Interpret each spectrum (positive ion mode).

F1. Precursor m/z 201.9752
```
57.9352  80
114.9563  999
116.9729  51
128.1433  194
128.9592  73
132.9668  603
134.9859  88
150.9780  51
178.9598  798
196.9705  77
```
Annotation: Likely inorganic or metal-containing ion. (p = 0.80). Elutes at 6.6 min.

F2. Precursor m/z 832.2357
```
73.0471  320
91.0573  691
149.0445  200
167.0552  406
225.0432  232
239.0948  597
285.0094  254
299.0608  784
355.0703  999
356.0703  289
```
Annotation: Likely siloxane background ion. (p = 0.95). Elutes at 6.7 min.

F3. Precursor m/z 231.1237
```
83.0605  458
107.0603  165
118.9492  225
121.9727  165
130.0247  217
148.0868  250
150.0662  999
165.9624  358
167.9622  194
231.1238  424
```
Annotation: Best ion formula, uncertain: C12H15N4O+. This spectrum alone may not be enough to confirm it. (p = 0.74). Elutes at 6.7 min.
Peaks:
m/z 83.0605 C4H7N2+
m/z 107.0603 C6H7N2+
m/z 148.0868 C8H10N3+ (loss of C4H5NO)
m/z 150.0662 C7H8N3O+ (loss of C5H7N)
m/z 231.1238 C12H15N4O+ (precursor)

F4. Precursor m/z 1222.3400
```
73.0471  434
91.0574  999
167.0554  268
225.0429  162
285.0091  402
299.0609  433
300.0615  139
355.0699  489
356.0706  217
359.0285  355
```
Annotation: Likely siloxane background ion. (p = 0.95). Elutes at 6.8 min.

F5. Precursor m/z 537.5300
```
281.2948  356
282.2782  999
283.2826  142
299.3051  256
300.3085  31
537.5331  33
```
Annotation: [M+H]+ of C34H68N2O2; a weak lead is N-[2-(hexadecanoylamino)ethyl]hexadecanamide, CCCCCCCCCCCCCCCC(=O)NCCNC(=O)CCCCCCCCCCCCCCC or something close to it. Likely class: Fatty Acyls. (p = 0.68). Elutes at 6.8 min.
Ranked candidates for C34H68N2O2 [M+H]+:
N-[2-(hexadecanoylamino)ethyl]hexadecanamide, CCCCCCCCCCCCCCCC(=O)NCCNC(=O)CCCCCCCCCCCCCCC (0.68)
something else (0.32)
Peaks:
m/z 281.2948 C18H37N2+
m/z 282.2782 C18H36NO+
m/z 299.3051 C18H39N2O+
m/z 537.5331 C34H69N2O2+ (precursor)

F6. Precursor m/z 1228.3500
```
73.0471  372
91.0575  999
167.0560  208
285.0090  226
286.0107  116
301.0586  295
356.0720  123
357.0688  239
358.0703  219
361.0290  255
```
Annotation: No confident formula. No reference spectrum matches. Elutes at 6.9 min.

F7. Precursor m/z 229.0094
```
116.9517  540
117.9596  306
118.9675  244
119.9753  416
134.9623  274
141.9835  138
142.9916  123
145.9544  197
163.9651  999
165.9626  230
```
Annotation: Likely inorganic or metal-containing ion. (p = 0.80). Elutes at 6.9 min.

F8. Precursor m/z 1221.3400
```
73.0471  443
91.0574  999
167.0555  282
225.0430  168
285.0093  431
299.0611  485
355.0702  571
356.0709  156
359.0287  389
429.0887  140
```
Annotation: Likely siloxane background ion. (p = 0.95). Elutes at 7.0 min.

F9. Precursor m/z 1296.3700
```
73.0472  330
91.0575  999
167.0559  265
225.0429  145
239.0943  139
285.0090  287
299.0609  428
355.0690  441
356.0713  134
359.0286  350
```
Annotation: Likely siloxane background ion. (p = 0.95). Elutes at 7.0 min.

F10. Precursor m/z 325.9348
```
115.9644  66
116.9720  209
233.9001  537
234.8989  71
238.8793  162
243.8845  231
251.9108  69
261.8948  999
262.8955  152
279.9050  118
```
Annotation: Likely inorganic or metal-containing ion. (p = 0.80). Elutes at 7.0 min.

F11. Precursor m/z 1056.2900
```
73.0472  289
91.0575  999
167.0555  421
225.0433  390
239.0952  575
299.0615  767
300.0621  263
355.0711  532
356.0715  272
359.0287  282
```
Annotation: Likely siloxane background ion. (p = 0.95). Elutes at 7.1 min.

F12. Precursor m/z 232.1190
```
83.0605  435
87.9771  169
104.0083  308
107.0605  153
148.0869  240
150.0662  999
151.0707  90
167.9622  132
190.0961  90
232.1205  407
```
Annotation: C11H14N5O+; most likely C11H13N5O as [M+H]+. No structure assigned. A better scan would help confirm this. (p = 0.78). Elutes at 7.2 min.
Peaks:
m/z 83.0605 C4H7N2+
m/z 107.0605 C6H7N2+
m/z 148.0869 C8H10N3+ (loss of C3H4N2O)
m/z 150.0662 C7H8N3O+ (loss of C4H6N2)
m/z 190.0961 C10H12N3O+ (loss of CH2N2)
m/z 232.1205 C11H14N5O+ (precursor)

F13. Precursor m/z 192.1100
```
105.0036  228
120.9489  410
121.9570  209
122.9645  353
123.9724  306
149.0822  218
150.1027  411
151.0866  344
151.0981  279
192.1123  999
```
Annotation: No confident formula. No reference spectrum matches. Elutes at 7.2 min.

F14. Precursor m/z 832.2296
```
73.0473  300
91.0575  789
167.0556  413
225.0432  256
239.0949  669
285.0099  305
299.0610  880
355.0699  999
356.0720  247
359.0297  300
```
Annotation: Likely siloxane background ion. (p = 0.95). Elutes at 7.3 min.

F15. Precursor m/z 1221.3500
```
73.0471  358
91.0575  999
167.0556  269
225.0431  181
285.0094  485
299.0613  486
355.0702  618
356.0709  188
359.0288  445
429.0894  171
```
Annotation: Likely siloxane background ion. (p = 0.95). Elutes at 7.3 min.

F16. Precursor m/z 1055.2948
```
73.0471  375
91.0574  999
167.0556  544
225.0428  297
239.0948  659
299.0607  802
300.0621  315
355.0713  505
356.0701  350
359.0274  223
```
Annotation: Likely siloxane background ion. (p = 0.95). Elutes at 7.3 min.

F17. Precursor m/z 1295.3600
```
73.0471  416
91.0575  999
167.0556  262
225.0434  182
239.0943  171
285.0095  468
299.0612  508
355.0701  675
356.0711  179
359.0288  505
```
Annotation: Likely siloxane background ion. (p = 0.95). Elutes at 7.3 min.

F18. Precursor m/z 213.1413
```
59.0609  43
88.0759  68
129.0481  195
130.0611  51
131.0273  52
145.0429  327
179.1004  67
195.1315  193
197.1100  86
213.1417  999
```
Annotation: Neutral losses: H2O to 195.1315. Small ions: 59.0609 C2H7N2+. No confident formula. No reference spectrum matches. Elutes at 7.4 min.

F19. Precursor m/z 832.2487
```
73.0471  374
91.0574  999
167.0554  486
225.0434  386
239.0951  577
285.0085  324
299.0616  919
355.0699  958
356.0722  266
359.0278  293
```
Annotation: Likely siloxane background ion. (p = 0.95). Elutes at 7.4 min.

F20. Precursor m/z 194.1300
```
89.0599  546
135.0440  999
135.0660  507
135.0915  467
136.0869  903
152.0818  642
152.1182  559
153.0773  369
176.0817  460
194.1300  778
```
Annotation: Best ion formula, uncertain: C10H16N3O+. A better scan would help confirm this. (p = 0.65). Elutes at 7.4 min.
Peaks:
m/z 135.0915 C8H11N2+ (loss of C2H5NO)
m/z 136.0869 C7H10N3+ (loss of C3H6O)
m/z 152.0818 C7H10N3O+ (loss of C3H6)
m/z 152.1182 C8H14N3+ (loss of C2H2O)
m/z 194.1300 C10H16N3O+ (precursor)

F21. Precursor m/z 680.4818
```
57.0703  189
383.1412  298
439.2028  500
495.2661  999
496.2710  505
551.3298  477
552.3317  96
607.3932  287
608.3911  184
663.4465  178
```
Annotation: [M+NH4]+ of C42H63O4P, probably Tris(2,4-di-tert-butylphenyl)phosphate, CC(C)(C)c1ccc(OP(=O)(Oc2ccc(C(C)(C)C)cc2C(C)(C)C)Oc2ccc(C(C)(C)C)cc2C(C)(C)C)c(C(C)(C)C)c1. Likely class: Organic phosphoric acids and derivatives. (p = 0.77). Elutes at 7.5 min.
Ranked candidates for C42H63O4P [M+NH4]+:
Tris(2,4-di-tert-butylphenyl)phosphate, CC(C)(C)c1ccc(OP(=O)(Oc2ccc(C(C)(C)C)cc2C(C)(C)C)Oc2ccc(C(C)(C)C)cc2C(C)(C)C)c(C(C)(C)C)c1 (0.77)
something else (0.23)
Peaks:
m/z 57.0703 C4H9+ from *C(C)(C)C
m/z 383.1412 C22H24O4P+
m/z 439.2028 C26H32O4P+
m/z 495.2661 C30H40O4P+
m/z 551.3298 C34H48O4P+
m/z 607.3932 C38H56O4P+ (loss of C4H11N)
m/z 608.3911 C37H55NO4P+ (loss of C5H12)

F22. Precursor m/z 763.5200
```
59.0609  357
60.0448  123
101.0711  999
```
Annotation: Small ions: 101.0711 C4H9N2O+, 60.0448 C2H6NO+, 59.0609 C2H7N2+. No confident formula. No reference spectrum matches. Elutes at 7.5 min.

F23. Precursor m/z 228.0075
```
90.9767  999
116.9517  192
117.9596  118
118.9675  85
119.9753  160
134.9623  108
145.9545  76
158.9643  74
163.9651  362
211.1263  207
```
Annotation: Likely inorganic or metal-containing ion. (p = 0.80). Elutes at 7.5 min.

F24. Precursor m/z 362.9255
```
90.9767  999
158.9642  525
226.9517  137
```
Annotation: Likely salt cluster ion: C5H5O10Na6+. (p = 0.94). Elutes at 7.5 min.

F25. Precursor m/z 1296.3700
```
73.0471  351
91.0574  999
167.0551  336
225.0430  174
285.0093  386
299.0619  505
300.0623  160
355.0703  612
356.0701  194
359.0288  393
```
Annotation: Likely siloxane background ion. (p = 0.95). Elutes at 7.5 min.

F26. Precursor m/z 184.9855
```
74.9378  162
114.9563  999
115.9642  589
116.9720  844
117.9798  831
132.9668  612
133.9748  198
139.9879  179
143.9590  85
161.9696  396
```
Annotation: Likely inorganic or metal-containing ion. (p = 0.80). Elutes at 7.5 min.

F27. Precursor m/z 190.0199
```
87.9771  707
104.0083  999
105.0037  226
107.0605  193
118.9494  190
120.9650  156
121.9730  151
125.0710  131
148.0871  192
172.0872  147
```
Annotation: No confident formula. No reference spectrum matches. Elutes at 7.5 min.

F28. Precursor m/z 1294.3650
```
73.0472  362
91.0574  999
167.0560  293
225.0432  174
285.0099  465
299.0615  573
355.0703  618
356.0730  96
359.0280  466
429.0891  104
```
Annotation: Likely siloxane background ion. (p = 0.95). Elutes at 7.5 min.

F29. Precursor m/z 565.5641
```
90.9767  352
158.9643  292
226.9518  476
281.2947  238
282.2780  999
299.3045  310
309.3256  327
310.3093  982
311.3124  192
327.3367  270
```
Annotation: [M+H]+ of C36H72N2O2; probably N-[2-(hexadecanoylamino)ethyl]octadecanamide, CCCCCCCCCCCCCCCCCC(=O)NCCNC(=O)CCCCCCCCCCCCCCC or a near isomer. (p = 0.71). Elutes at 7.6 min.
Ranked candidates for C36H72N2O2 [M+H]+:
N-[2-(hexadecanoylamino)ethyl]octadecanamide, CCCCCCCCCCCCCCCCCC(=O)NCCNC(=O)CCCCCCCCCCCCCCC (0.71)
something else (0.29)
Peaks:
m/z 281.2947 C18H37N2+
m/z 282.2780 C18H36NO+
m/z 299.3045 C18H39N2O+
m/z 309.3256 C20H41N2+
m/z 310.3093 C20H40NO+
m/z 327.3367 C20H43N2O+

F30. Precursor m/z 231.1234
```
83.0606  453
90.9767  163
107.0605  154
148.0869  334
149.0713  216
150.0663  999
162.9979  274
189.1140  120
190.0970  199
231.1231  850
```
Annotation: The ion is C12H15N4O+. A better scan would help confirm this. (p = 0.95). Elutes at 7.6 min.
Peaks:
m/z 83.0606 C4H7N2+
m/z 107.0605 C6H7N2+
m/z 148.0869 C8H10N3+ (loss of C4H5NO)
m/z 149.0713 C8H9N2O+ (loss of C4H6N2)
m/z 150.0663 C7H8N3O+ (loss of C5H7N)
m/z 189.1140 C10H13N4+ (loss of C2H2O)
m/z 190.0970 C10H12N3O+ (loss of C2H3N)
m/z 231.1231 C12H15N4O+ (precursor)

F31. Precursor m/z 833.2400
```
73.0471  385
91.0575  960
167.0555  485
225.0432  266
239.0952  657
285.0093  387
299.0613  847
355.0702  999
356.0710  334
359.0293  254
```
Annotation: Likely siloxane background ion. (p = 0.95). Elutes at 7.6 min.

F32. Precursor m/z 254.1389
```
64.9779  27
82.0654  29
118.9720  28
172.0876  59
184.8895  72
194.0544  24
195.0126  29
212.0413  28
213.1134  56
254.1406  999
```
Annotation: Small ions: 82.0654 C5H8N+. No confident formula. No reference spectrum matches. Elutes at 7.6 min.

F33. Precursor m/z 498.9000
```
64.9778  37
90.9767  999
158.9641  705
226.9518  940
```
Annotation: Likely salt cluster ion: C7H3O10F6Na6+. (p = 0.96). Elutes at 7.6 min.

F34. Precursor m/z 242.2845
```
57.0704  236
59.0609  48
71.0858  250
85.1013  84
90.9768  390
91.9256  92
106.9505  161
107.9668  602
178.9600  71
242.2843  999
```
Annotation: The ion is C16H36N+. Elutes at 7.6 min.

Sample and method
Sample origin: Mus musculus
Acquired on: Q Exactive
Study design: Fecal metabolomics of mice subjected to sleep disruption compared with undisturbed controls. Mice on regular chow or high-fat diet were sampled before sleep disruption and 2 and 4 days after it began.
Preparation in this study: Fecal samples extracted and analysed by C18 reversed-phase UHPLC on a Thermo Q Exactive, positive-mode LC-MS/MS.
Material: feces
Strain: C57BL/6N
Latitude and longitude as deposited: 42.06 N, 87.67 W
Medium: regular chow diet
Method: C18 RP UHPLC, Q Exactive, positive mode
Treatment: control (no sleep disruption)
Time: before sleep disruption
Project: ONR MouseStudy
Keywords: Sleep Disruption
